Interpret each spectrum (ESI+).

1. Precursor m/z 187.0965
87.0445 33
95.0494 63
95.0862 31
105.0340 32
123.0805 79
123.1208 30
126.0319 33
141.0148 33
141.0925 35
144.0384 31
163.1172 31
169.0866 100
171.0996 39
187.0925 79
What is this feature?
Losses from the precursor: H2O to 169.0866, CH2O2 + H2O to 123.0805. Tentative formulas, best first: C9H15O4+ (score 0.67, explains 28%). If right, neutral C9H14O4, [M+H]+. Assuming C9H15O4+: peaks explained: 169.0866 C9H13O3+, 123.0805 C8H11O+, 105.0340 C7H5O+, 95.0862 C7H11+, 95.0494 C6H7O+, 87.0445 C4H7O2+. RT = 144 s

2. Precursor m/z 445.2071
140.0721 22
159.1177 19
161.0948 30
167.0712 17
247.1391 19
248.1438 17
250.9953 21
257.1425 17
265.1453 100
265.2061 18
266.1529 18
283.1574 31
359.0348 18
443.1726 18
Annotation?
The ion is C21H33O10+. This scan alone may not settle the call. RT = 150 s

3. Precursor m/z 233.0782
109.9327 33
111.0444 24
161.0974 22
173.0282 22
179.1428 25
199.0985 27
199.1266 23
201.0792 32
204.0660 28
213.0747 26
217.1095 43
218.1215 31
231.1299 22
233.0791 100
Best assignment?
Tentative composition C11H14NaO4+. Another ion of the same compound would help confirm this. Some main peaks are unassigned, so the spectrum may be mixed. RT = 153 s

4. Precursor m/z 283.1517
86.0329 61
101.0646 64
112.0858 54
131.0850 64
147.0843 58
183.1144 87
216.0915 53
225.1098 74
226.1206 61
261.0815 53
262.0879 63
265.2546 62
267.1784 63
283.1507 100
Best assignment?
Tentative composition C13H24NaO5+. RT = 171 s

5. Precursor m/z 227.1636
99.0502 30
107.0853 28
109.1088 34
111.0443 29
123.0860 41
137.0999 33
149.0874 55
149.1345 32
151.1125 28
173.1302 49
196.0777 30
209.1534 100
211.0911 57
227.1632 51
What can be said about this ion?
The ion is C13H23O3+. This scan alone may not settle the call. Some main peaks are unassigned, so the spectrum may be mixed. RT = 164 s

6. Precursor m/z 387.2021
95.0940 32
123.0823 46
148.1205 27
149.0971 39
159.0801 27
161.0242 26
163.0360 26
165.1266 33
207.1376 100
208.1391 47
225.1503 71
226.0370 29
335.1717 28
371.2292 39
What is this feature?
Likely formula C19H30O8 ([M+H]+, ion C19H31O8+). Some main peaks are unassigned, so the spectrum may be mixed. RT = 152 s

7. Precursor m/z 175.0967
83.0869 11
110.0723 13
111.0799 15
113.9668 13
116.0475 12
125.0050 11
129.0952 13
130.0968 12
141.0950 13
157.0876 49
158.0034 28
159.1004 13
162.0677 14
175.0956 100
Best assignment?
Likely formula C8H14O4 ([M+H]+, ion C8H15O4+). RT = 165 s

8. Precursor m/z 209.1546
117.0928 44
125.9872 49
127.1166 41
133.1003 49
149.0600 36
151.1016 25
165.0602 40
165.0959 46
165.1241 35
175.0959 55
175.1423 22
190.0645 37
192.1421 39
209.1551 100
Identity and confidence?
Tentative composition C13H21O2+. This scan alone may not settle the call. RT = 153 s

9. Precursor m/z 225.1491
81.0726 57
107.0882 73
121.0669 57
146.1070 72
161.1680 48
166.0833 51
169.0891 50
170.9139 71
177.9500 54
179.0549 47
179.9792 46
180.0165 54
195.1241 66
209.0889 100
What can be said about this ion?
Tentative composition C13H21O3+. This scan alone may not settle the call. Some main peaks are unassigned, so the spectrum may be mixed. RT = 155 s

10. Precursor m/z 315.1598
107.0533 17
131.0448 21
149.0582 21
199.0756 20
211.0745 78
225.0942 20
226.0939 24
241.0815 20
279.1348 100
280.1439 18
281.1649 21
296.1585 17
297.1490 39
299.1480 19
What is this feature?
Likely formula C19H22O4 ([M+H]+, ion C19H23O4+). Some main peaks are unassigned, so the spectrum may be mixed. RT = 169 s

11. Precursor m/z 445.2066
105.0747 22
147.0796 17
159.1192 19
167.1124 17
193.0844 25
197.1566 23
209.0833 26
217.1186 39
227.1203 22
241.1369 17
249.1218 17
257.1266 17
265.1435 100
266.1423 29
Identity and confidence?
The ion is C21H33O10+. This scan alone may not settle the call. Some main peaks are unassigned, so the spectrum may be mixed. RT = 151 s

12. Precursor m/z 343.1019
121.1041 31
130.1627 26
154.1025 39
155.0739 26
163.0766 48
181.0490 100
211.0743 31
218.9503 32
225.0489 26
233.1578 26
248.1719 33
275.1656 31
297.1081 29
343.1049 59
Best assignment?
Losses from the precursor: C6H10O5 to 181.0490. Tentative formulas, best first: C14H14F3N4O3+ (score 0.16, explains 44%). RT = 175 s

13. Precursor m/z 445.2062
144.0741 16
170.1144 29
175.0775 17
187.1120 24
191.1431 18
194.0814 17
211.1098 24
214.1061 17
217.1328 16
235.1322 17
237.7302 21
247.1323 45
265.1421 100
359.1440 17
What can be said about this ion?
The ion is C21H33O10+. This scan alone may not settle the call. Some main peaks are unassigned, so the spectrum may be mixed. RT = 154 s

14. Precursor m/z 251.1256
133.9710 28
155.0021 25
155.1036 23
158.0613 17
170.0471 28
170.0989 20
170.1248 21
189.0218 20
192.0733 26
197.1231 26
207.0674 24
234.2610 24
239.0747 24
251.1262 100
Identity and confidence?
Tentative composition C12H20NaO4+. This scan alone may not settle the call. Some main peaks are unassigned, so the spectrum may be mixed. RT = 144 s

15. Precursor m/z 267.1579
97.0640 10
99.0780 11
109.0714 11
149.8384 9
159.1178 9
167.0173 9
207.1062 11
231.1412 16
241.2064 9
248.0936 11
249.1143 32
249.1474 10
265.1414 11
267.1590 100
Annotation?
Losses from the precursor: H2O to 249.1474. RT = 174 s

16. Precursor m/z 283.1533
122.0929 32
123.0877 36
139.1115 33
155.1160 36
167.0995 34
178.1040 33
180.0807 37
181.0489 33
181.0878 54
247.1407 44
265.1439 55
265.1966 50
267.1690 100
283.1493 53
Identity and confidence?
By mass alone: 139.1115 C9H15O+. RT = 173 s

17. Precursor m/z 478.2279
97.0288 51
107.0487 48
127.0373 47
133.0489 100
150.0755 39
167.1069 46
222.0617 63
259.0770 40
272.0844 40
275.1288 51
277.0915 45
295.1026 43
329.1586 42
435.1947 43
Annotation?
Tentative composition C21H36NO11+. RT = 159 s

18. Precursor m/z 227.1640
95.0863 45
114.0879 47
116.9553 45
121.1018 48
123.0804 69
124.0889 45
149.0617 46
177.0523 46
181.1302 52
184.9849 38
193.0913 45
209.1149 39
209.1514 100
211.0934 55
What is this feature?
Tentative composition C13H23O3+. Some main peaks are unassigned, so the spectrum may be mixed. RT = 162 s

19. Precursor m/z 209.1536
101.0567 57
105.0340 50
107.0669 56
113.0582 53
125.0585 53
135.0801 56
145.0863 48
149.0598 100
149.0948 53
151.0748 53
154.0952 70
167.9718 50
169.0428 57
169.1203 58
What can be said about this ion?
Unassigned. RT = 163 s

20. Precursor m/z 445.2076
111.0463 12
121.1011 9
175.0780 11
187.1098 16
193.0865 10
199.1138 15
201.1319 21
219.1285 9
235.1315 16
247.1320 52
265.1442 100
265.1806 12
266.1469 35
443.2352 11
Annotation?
[M+H]+ of C21H32O10; a weak lead is dihydrophaseic acid 4-O-glucoside, CC(C=CC1(O)C2(C)COC1(C)CC(OC1OC(CO)C(O)C(O)C1O)C2)=CC(=O)O or something close to it. Class: Prenol lipids. Estimated probability 0.63. RT = 156 s.
Ranked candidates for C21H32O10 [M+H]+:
dihydrophaseic acid 4-O-glucoside, CC(C=CC1(O)C2(C)COC1(C)CC(OC1OC(CO)C(O)C(O)C1O)C2)=CC(=O)O 63%
other 37%
Peaks:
121.1011 C9H13+
193.0865 C11H13O3+
247.1320 C15H19O3+
265.1442 C15H21O4+
265.1806 C16H25O3+

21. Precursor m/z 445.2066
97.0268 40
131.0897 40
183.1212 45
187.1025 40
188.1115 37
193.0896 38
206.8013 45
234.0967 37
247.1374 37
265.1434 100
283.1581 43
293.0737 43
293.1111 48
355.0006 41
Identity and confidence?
The ion is C21H33O10+. This scan alone may not settle the call. Some main peaks are unassigned, so the spectrum may be mixed. RT = 146 s

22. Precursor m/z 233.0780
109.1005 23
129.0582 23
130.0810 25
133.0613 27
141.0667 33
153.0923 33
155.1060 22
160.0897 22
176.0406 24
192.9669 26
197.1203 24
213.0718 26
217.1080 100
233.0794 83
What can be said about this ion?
Losses from the precursor: HF to 213.0718. By mass alone: 109.1005 C8H13+. RT = 148 s

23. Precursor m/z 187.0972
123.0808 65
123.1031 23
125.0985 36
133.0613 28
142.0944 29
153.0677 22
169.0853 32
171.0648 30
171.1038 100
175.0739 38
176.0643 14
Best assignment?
The ion is C9H15O4+. This scan alone may not settle the call. Some main peaks are unassigned, so the spectrum may be mixed. RT = 148 s

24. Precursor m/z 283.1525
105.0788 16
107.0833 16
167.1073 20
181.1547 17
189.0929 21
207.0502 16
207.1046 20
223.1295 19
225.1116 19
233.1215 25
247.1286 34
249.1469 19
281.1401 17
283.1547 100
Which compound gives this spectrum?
Unknown. RT = 160 s

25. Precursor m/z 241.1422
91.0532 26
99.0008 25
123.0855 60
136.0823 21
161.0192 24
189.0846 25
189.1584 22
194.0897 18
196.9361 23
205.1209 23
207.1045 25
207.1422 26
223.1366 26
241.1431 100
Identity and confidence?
Losses from the precursor: 2 H2O to 205.1209. RT = 145 s

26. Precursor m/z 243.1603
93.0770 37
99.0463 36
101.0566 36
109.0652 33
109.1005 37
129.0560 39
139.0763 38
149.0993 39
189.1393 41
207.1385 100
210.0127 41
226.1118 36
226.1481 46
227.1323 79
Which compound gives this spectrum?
Losses from the precursor: 2 H2O to 207.1385. By mass alone: 109.1005 C8H13+, 109.0652 C7H9O+. RT = 152 s

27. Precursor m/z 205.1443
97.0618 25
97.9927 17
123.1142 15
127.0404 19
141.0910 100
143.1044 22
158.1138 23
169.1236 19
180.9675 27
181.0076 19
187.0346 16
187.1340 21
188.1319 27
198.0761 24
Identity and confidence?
Tentative composition C10H21O4+. Some main peaks are unassigned, so the spectrum may be mixed. RT = 161 s

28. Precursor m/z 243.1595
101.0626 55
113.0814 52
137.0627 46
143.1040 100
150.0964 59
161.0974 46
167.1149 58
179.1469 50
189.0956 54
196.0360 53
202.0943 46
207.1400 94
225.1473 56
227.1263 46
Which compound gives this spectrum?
By mass alone: 113.0814 C4H9N4+. RT = 154 s

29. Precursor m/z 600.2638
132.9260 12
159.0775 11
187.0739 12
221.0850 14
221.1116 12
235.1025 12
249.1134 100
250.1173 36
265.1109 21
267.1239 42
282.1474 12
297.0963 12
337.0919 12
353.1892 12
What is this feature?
The ion is C28H42NO13+. This scan alone may not settle the call. RT = 165 s

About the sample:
Organism: Homo sapiens
Mass spectrometer: maXis
Sample: clinical group: healthy; material: skin swab; extract: ethanol-water (1:1); method: C18 reverse phase, ESI positive, maXis
Title: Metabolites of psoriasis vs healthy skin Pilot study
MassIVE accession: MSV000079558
